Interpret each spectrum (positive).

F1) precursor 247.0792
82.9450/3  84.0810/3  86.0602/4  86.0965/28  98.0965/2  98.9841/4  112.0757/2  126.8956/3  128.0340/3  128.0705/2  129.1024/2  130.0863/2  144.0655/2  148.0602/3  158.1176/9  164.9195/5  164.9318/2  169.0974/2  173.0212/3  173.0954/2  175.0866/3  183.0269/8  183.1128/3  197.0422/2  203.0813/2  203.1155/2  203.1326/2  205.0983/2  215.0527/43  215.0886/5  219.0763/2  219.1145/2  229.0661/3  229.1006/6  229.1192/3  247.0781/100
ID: Mass differences fit CH4O to 215.0527. Fragments with one fitting formula: 128.0340 C5H6NO3+, 86.0602 C4H8NO+, 84.0810 C5H10N+. Formula: undetermined. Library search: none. RT = 41 s

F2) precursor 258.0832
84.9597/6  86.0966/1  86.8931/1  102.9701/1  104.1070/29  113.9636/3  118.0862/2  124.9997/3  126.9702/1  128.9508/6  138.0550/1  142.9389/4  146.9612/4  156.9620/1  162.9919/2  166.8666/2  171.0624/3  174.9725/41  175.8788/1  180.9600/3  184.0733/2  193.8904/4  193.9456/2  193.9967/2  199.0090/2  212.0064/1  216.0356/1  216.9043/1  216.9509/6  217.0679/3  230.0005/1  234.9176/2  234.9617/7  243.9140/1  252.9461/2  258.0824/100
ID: Best ion formula, uncertain: C8H12N5O5+. This ion alone may not settle the call. RT = 47 s

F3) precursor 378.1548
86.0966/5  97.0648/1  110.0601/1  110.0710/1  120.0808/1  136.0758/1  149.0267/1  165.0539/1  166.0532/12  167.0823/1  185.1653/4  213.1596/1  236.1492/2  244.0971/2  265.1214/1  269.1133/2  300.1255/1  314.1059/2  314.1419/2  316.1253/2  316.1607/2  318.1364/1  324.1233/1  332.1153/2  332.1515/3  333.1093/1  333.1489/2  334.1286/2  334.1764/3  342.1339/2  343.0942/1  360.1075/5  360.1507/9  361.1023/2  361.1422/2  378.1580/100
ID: Mass differences fit 2 H2O to 342.1339, 3 H2O to 324.1233. Fragments with one fitting formula: 136.0758 C8H10NO+, 120.0808 C8H10N+, 110.0710 C5H8N3+, 110.0601 C6H8NO+, 97.0648 C6H9O+, 86.0966 C5H12N+. Commonly read as 86.0966 (leucine or isoleucine immonium), though other structures fit. Formula: undetermined. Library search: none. RT = 132 s

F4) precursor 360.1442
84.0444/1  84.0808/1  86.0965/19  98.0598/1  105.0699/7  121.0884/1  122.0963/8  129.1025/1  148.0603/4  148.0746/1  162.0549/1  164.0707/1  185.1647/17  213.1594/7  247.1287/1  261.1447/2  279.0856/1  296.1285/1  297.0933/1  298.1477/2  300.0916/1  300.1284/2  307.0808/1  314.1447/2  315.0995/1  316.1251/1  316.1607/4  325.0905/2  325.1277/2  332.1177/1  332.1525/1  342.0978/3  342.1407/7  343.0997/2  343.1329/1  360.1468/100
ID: Fragments with one fitting formula: 148.0603 C5H10NO4+, 122.0963 C8H12N+, 105.0699 C8H9+, 86.0965 C5H12N+, 84.0808 C5H10N+, 84.0444 C4H6NO+. Commonly read as 86.0965 (leucine or isoleucine immonium), though other structures fit. Formula: undetermined. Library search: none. RT = 140 s

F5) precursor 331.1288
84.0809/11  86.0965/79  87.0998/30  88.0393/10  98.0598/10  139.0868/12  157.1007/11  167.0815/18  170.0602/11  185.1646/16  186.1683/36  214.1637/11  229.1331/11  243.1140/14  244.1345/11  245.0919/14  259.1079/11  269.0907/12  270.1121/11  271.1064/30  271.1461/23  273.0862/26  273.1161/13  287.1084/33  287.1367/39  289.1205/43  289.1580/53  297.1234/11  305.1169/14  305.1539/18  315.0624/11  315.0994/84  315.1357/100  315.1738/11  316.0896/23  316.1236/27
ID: Mass differences fit C2H4O2 to 271.1064. Fragments with one fitting formula: 167.0815 C8H11N2O2+, 157.1007 C12H13+, 139.0868 C7H11N2O+, 98.0598 C5H8NO+, 88.0393 C3H6NO2+, 86.0965 C5H12N+, 84.0809 C5H10N+. Commonly read as 86.0965 (leucine or isoleucine immonium), though other structures fit. Formula: undetermined. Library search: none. RT = 145 s

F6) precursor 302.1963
81.0700/6[C6H9+]  84.0809/5[C5H10N+]  86.0965/23[C5H12N+]  102.0913/100[C5H12NO+]  123.1168/27[C9H15+]  128.1068/4[C7H14NO+]  185.1647/16  189.1235/2  199.1803/3  213.1595/5  258.1230/2  258.1524/2  284.1000/3  284.1313/4  302.1965/64[C15H28NO5+ precursor]
ID: Best ion formula, uncertain: C15H28NO5+. Estimated probability 0.74. RT = 154 s.
Ranked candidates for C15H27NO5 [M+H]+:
  CC1(C)CC(OC(=O)CCC(=O)O)CC(C)(C)N1CCO, p=0.18
  CCON1C(C)(C)CC(OC(=O)CCC(=O)O)CC1(C)C, p=0.05
  something else, p=0.77

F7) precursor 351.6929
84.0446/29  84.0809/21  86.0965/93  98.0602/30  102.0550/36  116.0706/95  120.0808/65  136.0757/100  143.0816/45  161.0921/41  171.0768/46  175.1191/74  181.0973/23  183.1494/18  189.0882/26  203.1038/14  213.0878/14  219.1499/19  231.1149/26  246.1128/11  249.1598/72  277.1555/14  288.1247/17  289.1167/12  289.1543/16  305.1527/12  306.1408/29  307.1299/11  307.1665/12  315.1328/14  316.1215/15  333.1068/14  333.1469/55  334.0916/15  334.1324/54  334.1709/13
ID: Fragments with one fitting formula: 143.0816 C6H11N2O2+, 136.0757 C8H10NO+, 120.0808 C8H10N+, 116.0706 C5H10NO2+, 102.0550 C4H8NO2+, 98.0602 C5H8NO+, 86.0965 C5H12N+, 84.0809 C5H10N+, 84.0446 C4H6NO+. Commonly read as 136.0757 (tyrosine immonium), 120.0808 (phenylalanine immonium), 86.0965 (leucine or isoleucine immonium), though other structures fit. Formula: undetermined. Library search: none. RT = 163 s

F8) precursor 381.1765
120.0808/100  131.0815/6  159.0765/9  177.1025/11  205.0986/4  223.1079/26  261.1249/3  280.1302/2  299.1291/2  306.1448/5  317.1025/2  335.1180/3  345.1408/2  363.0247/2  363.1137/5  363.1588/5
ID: Fragments with one fitting formula: 159.0765 C6H11N2O3+, 131.0815 C5H11N2O2+, 120.0808 C8H10N+. Commonly read as 120.0808 (phenylalanine immonium), though other structures fit. Formula candidates: C17H25N4O6+ 0.40. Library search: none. RT = 184 s

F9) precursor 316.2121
84.0809/5[C5H10N+]  85.0649/6[C5H9O+]  86.0965/34[C5H12N+]  99.0440/4[C5H7O2+]  102.0912/5[C5H12NO+]  115.0389/5[C5H7O3+]  116.0706/5[C5H10NO2+]  123.1168/4[C9H15+]  144.0655/3  159.0652/22[C7H11O4+]  173.1284/3  176.0917/24[C7H14NO4+]  184.1695/2  199.1804/12  203.1390/5  216.1232/93[C10H18NO4+]  227.1754/5  298.1124/3  298.1462/3  316.2121/100[C16H30NO5+ precursor]
ID: Tentatively COC(=O)CCC(=O)OCCN1C(C)(C)CC(O)CC1(C)C (C16H29NO5, [M+H]+). Estimated probability 0.62. RT = 193 s.
Ranked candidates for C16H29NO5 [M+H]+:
  COC(=O)CCC(=O)OCCN1C(C)(C)CC(O)CC1(C)C, p=0.62
  C=C(CC(=O)OC)OOCCN1C(C)(C)CC(O)CC1(C)C, p=0.06
  COC(=O)CCC(=O)OCCN1C(C)(C)CCC(O)C1(C)C, p=0.03
  something else, p=0.29

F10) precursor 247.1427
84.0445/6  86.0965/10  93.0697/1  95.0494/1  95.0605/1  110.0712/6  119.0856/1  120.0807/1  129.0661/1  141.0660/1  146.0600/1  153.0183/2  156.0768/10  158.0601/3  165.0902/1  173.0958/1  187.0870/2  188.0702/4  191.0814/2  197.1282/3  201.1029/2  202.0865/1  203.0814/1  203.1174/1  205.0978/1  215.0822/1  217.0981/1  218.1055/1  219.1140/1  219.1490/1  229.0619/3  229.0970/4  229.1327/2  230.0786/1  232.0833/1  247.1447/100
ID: Mass differences fit H2O to 229.1327, C3H9N to 188.0702. Fragments with one fitting formula: 141.0660 C6H9N2O2+, 129.0661 C5H9N2O2+, 120.0807 C8H10N+, 119.0856 C9H11+, 110.0712 C5H8N3+, 95.0605 C5H7N2+, 95.0494 C6H7O+, 93.0697 C7H9+, 86.0965 C5H12N+, 84.0445 C4H6NO+. Commonly read as 110.0712 (histidine immonium), 86.0965 (leucine or isoleucine immonium), 84.0445 (glutamate or glutamine fragment), though other structures fit. Formula: undetermined. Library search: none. RT = 195 s

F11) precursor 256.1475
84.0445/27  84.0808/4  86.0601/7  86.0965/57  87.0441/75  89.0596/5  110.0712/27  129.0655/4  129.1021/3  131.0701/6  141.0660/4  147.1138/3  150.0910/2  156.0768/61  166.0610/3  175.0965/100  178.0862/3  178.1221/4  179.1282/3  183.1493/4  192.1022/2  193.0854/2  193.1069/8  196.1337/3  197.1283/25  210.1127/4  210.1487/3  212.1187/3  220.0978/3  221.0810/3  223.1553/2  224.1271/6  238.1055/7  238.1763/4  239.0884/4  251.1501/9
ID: Fragments with one fitting formula: 110.0712 C5H8N3+, 86.0965 C5H12N+, 86.0601 C4H8NO+, 84.0445 C4H6NO+. Commonly read as 110.0712 (histidine immonium), 86.0965 (leucine or isoleucine immonium), 84.0445 (glutamate or glutamine fragment), though other structures fit. Formula: undetermined. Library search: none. RT = 197 s

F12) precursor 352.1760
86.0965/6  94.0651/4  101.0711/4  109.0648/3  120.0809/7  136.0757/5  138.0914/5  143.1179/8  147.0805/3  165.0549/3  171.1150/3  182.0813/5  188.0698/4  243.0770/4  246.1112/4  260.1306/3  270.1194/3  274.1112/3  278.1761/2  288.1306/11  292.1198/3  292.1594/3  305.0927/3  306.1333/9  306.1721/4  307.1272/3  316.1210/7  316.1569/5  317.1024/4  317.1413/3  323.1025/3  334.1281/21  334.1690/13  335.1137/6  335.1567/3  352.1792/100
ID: Mass differences fit C2H6O to 306.1333, C2H2O3 to 278.1761. Fragments with one fitting formula: 143.1179 C7H15N2O+, 138.0914 C8H12NO+, 136.0757 C8H10NO+, 120.0809 C8H10N+, 109.0648 C7H9O+, 101.0711 C4H9N2O+, 94.0651 C6H8N+, 86.0965 C5H12N+. Commonly read as 136.0757 (tyrosine immonium), 120.0809 (phenylalanine immonium), 86.0965 (leucine or isoleucine immonium), though other structures fit. Formula: undetermined. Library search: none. RT = 221 s

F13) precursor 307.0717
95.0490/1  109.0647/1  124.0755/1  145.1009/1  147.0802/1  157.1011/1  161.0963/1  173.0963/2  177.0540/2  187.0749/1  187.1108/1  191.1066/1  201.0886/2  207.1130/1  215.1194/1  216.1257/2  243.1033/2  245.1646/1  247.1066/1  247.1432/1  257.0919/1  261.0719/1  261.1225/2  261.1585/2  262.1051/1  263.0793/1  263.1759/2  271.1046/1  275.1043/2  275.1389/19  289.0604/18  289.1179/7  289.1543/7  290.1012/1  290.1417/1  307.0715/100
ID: Mass differences fit H2O to 289.0604. Fragments with one fitting formula: 145.1009 C11H13+, 124.0755 C7H10NO+, 109.0647 C7H9O+, 95.0490 C6H7O+. Formula: undetermined. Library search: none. RT = 240 s

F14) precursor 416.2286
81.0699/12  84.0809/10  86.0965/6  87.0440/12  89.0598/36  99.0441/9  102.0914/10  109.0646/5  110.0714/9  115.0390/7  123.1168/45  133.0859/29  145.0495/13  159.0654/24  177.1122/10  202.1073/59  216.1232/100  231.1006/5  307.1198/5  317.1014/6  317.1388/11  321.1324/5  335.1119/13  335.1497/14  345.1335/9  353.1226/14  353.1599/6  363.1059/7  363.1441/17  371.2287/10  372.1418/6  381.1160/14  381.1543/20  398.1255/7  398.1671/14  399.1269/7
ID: Fragments with one fitting formula: 159.0654 C7H11O4+, 145.0495 C6H9O4+, 133.0859 C6H13O3+, 123.1168 C9H15+, 115.0390 C5H7O3+, 110.0714 C5H8N3+, 109.0646 C7H9O+, 102.0914 C5H12NO+, 99.0441 C5H7O2+, 89.0598 C4H9O2+, 87.0440 C4H7O2+, 86.0965 C5H12N+, 84.0809 C5H10N+, 81.0699 C6H9+. Commonly read as 133.0859 (polyethylene glycol unit), 89.0598 (polyethylene glycol unit), though other structures fit. Formula candidates: C20H34NO8+ 0.41. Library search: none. RT = 258 s

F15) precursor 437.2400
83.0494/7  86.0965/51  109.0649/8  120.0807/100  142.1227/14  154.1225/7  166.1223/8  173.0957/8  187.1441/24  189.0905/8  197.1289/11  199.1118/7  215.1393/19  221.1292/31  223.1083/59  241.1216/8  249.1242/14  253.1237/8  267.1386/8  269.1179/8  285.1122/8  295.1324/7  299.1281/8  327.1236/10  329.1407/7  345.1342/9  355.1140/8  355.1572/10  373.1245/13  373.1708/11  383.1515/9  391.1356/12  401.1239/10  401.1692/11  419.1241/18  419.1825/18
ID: Fragments with one fitting formula: 173.0957 C12H13O+, 166.1223 C10H16NO+, 154.1225 C9H16NO+, 142.1227 C8H16NO+, 120.0807 C8H10N+, 109.0649 C7H9O+, 86.0965 C5H12N+, 83.0494 C5H7O+. Commonly read as 120.0807 (phenylalanine immonium), 86.0965 (leucine or isoleucine immonium), though other structures fit. Formula: undetermined. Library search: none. RT = 260 s

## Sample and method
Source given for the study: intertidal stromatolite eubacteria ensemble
MS platform: Q Exactive
Run details: method: C18 reverse phase, positive ESI, Q Exactive; setting: stromatolite barrage pool; site: S4; extract: methanol (100%); material: pool water (dissolved organic matter)
Study: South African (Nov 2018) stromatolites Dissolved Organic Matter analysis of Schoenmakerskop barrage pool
